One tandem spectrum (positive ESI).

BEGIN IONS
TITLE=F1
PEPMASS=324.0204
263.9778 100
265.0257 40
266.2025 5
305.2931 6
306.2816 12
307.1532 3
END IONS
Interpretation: Reads as inorganic or metal-containing ion. This scan alone may not settle the call. tR 88.4 min.

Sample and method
Organism or sample type: Homo sapiens
Mass spectrometer: LTQ Orbitrap Velos
Study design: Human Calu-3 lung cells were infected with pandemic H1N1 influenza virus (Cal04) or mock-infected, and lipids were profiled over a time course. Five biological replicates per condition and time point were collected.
Strain: Calu-3
Extract: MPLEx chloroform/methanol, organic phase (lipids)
Treatment: pandemic H1N1 influenza virus (Cal04)
Material: cultured lung cells, lipid extract
Time: 24 h
Method: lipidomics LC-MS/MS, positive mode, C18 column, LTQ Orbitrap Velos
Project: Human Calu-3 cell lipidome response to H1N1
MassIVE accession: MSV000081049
